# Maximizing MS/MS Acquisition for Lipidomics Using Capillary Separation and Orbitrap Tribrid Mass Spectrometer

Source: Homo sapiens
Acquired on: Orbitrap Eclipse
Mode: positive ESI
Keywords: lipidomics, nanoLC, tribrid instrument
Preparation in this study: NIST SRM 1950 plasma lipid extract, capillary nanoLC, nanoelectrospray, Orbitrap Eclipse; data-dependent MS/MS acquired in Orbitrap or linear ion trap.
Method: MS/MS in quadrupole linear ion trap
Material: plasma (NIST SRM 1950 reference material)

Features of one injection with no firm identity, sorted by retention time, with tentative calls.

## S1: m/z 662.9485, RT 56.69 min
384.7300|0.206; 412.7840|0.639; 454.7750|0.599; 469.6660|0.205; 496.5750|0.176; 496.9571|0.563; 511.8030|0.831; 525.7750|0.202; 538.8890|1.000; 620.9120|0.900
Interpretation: Likely inorganic or metal-containing ion.

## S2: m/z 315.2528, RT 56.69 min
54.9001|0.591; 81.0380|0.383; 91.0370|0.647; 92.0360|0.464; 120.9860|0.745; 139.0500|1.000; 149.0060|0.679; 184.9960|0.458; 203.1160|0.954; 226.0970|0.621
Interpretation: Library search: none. No formula scored well.

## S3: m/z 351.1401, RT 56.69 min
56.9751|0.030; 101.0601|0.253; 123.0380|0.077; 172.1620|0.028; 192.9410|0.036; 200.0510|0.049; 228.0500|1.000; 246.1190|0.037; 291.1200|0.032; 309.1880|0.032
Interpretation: Ion formula probably C16H24NaO7+. This ion alone may not settle the call. Some main peaks are unassigned, so the spectrum may be mixed.

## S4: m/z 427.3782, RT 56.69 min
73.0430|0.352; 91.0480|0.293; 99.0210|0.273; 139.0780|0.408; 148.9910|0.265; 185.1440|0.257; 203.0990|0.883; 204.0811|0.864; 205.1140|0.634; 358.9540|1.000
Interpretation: Ion formula C26H51O4+; adduct and structure open. This scan alone may not settle the call. Some main peaks are unassigned, so the spectrum may be mixed.

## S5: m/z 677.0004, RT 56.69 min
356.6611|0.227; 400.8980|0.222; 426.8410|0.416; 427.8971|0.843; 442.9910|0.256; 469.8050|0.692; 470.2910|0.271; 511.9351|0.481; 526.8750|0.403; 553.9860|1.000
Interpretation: Likely inorganic or metal-containing ion.

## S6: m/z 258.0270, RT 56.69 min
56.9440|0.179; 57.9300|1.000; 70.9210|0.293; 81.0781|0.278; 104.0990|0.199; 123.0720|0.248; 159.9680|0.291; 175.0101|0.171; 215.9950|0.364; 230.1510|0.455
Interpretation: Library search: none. No formula scored well.

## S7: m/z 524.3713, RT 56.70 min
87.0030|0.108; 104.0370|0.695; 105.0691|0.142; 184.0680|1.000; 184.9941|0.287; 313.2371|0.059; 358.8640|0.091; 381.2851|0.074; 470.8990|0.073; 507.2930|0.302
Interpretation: Ion formula C26H55NO7P+; adduct and structure open. Some main peaks are unassigned, so the spectrum may be mixed.

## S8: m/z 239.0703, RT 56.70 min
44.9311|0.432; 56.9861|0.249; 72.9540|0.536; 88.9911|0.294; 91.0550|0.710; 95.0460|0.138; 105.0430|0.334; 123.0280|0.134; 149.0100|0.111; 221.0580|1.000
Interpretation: Ion formula probably C15H11O3+.

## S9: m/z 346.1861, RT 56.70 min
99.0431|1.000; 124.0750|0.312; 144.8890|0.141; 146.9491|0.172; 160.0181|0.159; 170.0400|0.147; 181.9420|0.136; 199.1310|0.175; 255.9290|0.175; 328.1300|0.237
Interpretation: Ion formula probably C16H28NO7+.

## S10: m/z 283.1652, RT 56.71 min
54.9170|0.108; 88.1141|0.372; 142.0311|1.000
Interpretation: Ion formula probably C14H23N2O4+. This scan alone may not settle the call. Some main peaks are unassigned, so the spectrum may be mixed.

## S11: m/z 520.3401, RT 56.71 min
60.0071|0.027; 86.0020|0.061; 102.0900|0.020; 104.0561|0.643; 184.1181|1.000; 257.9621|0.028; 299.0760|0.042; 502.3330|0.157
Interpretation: Ion formula C26H51NO7P+; adduct and structure open. This scan alone may not settle the call. Some main peaks are unassigned, so the spectrum may be mixed.

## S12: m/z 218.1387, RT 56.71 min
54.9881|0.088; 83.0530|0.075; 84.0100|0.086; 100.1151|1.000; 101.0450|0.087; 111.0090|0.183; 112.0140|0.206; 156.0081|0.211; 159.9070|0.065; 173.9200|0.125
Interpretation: Ion formula probably C10H20NO4+. Some main peaks are unassigned, so the spectrum may be mixed.

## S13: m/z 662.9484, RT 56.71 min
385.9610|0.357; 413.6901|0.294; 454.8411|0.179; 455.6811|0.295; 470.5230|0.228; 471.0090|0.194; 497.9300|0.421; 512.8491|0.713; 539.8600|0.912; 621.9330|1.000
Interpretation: Likely inorganic or metal-containing ion.

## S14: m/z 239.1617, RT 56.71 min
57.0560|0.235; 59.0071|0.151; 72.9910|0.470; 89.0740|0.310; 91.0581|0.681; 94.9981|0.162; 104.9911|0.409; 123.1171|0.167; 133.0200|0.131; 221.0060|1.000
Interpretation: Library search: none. No formula scored well.

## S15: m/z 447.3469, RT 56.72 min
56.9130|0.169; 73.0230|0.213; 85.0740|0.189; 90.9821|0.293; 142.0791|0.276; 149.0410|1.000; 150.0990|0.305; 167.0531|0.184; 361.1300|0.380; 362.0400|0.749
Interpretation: Ion formula probably C28H47O4+. Some main peaks are unassigned, so the spectrum may be mixed.

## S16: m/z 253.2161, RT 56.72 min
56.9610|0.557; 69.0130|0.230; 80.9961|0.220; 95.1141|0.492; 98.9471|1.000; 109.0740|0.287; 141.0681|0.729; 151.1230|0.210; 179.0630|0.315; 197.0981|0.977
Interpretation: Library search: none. No formula scored well.

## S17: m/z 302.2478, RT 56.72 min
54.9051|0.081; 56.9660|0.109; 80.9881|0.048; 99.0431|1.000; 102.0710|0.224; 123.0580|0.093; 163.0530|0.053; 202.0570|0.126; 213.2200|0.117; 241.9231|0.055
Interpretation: Ion formula probably C20H32NO+. Some main peaks are unassigned, so the spectrum may be mixed.

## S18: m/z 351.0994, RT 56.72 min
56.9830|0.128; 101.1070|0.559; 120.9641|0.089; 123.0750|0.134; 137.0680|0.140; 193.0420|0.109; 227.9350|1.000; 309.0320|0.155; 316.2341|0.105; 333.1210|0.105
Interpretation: Ion formula probably C19H20KO4+. This ion alone may not settle the call. Some main peaks are unassigned, so the spectrum may be mixed.

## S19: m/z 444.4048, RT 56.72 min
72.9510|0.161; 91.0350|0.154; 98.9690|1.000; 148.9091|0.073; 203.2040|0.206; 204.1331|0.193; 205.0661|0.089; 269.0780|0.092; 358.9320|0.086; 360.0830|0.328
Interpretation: Ion formula C26H54NO4+; adduct and structure open. This scan alone may not settle the call. Some main peaks are unassigned, so the spectrum may be mixed.

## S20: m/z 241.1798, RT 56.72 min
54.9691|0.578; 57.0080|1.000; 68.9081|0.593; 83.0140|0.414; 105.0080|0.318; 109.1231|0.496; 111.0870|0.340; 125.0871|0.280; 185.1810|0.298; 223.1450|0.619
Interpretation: Ion formula probably C14H25O3+. This scan alone may not settle the call. Some main peaks are unassigned, so the spectrum may be mixed.

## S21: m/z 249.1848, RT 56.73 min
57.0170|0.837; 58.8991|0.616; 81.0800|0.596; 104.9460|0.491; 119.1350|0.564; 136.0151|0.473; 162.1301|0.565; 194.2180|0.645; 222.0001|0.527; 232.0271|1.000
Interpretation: Ion formula probably C16H25O2+. Some main peaks are unassigned, so the spectrum may be mixed.

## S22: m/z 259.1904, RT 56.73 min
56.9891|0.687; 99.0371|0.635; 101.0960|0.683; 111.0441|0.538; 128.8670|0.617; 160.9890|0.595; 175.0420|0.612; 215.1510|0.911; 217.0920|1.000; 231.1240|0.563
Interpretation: Ion formula probably C14H27O4+. Some main peaks are unassigned, so the spectrum may be mixed.

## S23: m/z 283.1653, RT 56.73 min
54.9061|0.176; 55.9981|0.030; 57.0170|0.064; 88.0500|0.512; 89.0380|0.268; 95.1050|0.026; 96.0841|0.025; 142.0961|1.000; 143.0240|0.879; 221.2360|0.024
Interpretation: Ion formula probably C14H23N2O4+. This scan alone may not settle the call.

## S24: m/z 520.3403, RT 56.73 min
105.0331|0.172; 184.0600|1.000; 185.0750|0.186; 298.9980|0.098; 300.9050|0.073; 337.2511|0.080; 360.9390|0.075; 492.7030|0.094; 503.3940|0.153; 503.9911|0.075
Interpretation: C26H51NO7P+; most likely C26H50NO7P as [M+H]+. No structure assigned. Likely class: Glycerophospholipids. This scan alone may not settle the call.
Fragment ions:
105.0331: C7H5O+
184.0600: C8H10NO4+
337.2511: C24H33O+

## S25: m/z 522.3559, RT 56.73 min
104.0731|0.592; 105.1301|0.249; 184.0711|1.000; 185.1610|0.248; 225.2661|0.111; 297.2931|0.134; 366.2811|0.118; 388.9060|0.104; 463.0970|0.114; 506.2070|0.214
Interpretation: Ion formula probably C26H53NO7P+. Some main peaks are unassigned, so the spectrum may be mixed.

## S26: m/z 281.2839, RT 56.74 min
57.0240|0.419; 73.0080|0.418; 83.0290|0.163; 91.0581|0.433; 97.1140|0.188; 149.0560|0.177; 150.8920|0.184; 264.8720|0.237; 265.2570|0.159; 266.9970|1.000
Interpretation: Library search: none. No formula scored well.

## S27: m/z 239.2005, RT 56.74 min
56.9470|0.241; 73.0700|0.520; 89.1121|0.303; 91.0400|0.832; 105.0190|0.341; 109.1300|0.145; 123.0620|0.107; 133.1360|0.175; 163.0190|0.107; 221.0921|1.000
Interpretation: Ion formula probably C15H27O2+. Some main peaks are unassigned, so the spectrum may be mixed.

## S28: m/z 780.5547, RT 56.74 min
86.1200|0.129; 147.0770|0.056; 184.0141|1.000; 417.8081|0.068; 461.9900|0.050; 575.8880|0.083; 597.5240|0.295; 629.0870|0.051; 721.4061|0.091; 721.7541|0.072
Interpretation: Ion formula probably C44H79NO8P+. Likely class: Glycerophospholipids.
Fragment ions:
597.5240: C40H69O3+

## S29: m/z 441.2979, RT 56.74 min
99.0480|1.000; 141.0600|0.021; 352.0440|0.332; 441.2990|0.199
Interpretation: Ion formula probably C26H42NaO4+. Some main peaks are unassigned, so the spectrum may be mixed.

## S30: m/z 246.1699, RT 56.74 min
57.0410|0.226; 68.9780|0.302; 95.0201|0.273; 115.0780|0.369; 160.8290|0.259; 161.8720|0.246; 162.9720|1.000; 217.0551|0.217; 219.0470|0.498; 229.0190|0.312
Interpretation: Ion formula probably C12H24NO4+. Some main peaks are unassigned, so the spectrum may be mixed.
